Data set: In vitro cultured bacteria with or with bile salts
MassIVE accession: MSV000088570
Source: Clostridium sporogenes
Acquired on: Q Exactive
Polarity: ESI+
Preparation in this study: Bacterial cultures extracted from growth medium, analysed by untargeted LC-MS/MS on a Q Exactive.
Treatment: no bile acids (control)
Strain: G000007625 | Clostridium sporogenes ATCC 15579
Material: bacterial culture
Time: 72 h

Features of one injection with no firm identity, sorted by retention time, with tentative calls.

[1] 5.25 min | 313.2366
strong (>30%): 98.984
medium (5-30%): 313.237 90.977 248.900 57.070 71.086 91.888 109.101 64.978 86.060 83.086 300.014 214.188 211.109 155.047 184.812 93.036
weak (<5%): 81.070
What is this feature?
Small ions: 109.101 C8H13+, 86.060 C4H8NO+, 83.086 C6H11+, 71.086 C5H11+, 57.070 C4H9+. No confident formula. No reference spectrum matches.

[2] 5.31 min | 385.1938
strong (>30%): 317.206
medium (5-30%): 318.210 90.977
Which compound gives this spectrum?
Tentative formulas, best first: C22H29N2O2S+, score 0.14. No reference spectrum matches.

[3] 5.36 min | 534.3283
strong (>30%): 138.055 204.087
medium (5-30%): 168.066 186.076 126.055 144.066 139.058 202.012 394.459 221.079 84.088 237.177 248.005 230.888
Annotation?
C26H48NO10+; most likely C26H47NO10 as [M+H]+. No structure assigned.
Fragment ions: 204.087 = C8H14NO5+; 186.076 = C8H12NO4+; 168.066 = C8H10NO3+; 144.066 = C6H10NO3+; 138.055 = C7H8NO2+; 126.055 = C6H8NO2+

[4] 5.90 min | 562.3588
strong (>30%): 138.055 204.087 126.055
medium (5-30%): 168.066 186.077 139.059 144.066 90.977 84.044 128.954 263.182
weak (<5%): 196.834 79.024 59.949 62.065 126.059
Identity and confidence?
Small ions: 168.066 C8H10NO3+, 144.066 C6H10NO3+, 138.055 C7H8NO2+, 126.055 C6H8NO2+, 84.044 C4H6NO+. No confident formula. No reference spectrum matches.

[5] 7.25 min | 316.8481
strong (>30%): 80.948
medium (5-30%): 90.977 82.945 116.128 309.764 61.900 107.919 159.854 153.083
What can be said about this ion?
Likely inorganic or metal-containing ion.
